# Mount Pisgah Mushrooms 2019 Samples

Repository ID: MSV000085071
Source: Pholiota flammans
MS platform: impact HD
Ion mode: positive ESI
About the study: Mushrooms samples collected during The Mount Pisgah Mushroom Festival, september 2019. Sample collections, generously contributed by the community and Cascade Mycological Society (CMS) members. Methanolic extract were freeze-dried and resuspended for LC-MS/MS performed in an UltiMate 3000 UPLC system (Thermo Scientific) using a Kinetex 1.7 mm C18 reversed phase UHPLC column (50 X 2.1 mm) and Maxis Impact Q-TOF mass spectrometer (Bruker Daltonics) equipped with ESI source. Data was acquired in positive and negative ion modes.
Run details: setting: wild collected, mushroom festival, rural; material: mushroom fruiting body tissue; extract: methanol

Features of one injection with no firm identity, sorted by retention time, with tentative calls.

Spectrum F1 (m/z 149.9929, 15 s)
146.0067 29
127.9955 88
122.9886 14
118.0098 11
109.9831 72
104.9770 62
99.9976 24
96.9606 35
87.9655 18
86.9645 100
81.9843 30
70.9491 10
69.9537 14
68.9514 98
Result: Likely inorganic or metal-containing ion.

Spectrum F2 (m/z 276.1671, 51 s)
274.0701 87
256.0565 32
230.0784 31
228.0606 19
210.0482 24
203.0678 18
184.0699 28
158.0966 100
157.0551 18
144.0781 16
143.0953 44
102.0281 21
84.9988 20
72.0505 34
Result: Unknown.

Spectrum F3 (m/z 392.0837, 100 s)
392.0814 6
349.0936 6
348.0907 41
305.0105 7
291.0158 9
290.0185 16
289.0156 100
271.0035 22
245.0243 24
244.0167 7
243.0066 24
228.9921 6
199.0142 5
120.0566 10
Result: Candidate ion formulas, none certain: C18H16ClFN3O4+ (81% of fragment height). The first would be C18H15ClFN3O4 as [M+H]+. Assuming C18H16ClFN3O4+: fragment formulas: 348.0907 C17H16ClFN3O2+, 291.0158 C13H8ClN2O4+, 245.0243 C13H6FO4+.

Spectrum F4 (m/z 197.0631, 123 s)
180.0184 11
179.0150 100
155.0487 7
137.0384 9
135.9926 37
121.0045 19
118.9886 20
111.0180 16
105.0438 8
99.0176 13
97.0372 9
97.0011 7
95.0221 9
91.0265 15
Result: Reads as iron adduct ion (FeC9H17O+).

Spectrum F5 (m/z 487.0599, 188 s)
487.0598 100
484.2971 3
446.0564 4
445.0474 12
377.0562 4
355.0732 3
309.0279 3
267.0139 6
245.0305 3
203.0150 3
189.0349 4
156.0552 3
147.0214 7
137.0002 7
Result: Precursor loses C2H2O to 445.0474. By mass alone: 156.0552 C9H6N3+.

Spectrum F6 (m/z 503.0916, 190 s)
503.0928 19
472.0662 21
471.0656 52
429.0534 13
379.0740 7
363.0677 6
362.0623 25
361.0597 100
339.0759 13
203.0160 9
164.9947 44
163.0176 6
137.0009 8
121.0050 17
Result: Precursor loses CH4O to 471.0656. Candidate ion formulas, none certain: C20H20N2NaO12+ (90% of fragment height).

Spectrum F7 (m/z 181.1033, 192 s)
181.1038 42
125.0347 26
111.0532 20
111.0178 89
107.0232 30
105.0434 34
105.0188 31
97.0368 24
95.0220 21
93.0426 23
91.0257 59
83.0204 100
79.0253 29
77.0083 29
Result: No confident match or formula.

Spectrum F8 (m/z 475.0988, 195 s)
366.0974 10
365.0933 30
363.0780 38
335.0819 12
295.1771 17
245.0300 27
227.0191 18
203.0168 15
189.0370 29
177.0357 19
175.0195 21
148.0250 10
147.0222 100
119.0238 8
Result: Not annotated.

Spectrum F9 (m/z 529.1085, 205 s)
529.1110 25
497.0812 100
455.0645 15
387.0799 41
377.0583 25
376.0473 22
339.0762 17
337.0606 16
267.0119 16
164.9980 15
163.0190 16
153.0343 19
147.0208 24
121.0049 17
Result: Precursor loses CH4O to 497.0812.

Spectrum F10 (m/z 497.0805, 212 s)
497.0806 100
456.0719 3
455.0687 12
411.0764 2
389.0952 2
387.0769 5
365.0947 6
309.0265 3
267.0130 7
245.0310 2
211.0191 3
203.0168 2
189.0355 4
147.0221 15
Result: Precursor loses C2H2O to 455.0687.

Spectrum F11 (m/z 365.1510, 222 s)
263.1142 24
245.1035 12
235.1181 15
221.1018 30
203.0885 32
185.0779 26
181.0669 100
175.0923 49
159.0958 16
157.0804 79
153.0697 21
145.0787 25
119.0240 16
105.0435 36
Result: Not annotated.

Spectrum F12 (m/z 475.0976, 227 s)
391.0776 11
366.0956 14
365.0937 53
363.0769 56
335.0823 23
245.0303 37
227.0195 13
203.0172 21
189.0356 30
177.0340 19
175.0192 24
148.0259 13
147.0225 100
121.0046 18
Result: Unassigned.

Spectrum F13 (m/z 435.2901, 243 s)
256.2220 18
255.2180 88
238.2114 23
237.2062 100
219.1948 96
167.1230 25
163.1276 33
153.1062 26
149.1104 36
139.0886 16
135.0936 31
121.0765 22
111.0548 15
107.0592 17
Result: By mass alone: 121.0765 C7H9N2+, 111.0548 C5H7N2O+.

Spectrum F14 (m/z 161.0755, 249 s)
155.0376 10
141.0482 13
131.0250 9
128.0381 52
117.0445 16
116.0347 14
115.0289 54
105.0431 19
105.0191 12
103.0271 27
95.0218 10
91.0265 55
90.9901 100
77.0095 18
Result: Not annotated.

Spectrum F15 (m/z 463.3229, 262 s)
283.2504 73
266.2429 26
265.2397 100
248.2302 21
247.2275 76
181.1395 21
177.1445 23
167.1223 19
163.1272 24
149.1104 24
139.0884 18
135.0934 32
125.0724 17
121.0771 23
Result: Not annotated.

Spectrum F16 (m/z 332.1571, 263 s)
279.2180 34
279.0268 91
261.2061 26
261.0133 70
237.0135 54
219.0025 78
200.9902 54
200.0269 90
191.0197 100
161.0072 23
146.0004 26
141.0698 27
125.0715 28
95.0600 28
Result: By mass alone: 125.0715 C6H9N2O+, 95.0600 C5H7N2+.

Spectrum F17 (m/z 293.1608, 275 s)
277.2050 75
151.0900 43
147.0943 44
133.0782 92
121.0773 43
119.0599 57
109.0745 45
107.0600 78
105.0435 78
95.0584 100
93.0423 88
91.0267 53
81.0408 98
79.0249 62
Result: By mass alone: 119.0599 C7H7N2+, 107.0600 C6H7N2+.

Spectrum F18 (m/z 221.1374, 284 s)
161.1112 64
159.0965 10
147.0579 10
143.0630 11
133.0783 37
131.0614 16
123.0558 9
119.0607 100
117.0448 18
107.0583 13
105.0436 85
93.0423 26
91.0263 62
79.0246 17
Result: Unknown.

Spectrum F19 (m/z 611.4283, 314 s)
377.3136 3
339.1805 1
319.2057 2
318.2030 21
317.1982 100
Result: Candidate ion formulas, none certain: C33H59N2O8+ (100% of fragment height).

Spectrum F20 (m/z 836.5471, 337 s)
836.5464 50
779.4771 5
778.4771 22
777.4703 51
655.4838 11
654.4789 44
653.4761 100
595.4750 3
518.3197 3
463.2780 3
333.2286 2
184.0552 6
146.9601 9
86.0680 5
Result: Ion C44H80NNaO10P+, likely [M+Na]+ of C44H80NO10P; structure open.
Peak formulas, by exact mass: 836.5464: C44H80NNaO10P+ (precursor); 778.4771: C41H72NaO10P+•; 777.4703: C41H71NaO10P+ (C3H9N lost)

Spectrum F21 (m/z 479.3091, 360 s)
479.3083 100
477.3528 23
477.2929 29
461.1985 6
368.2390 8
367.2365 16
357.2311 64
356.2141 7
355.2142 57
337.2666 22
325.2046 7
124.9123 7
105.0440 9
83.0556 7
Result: By mass alone: 105.0440 C6H5N2+.
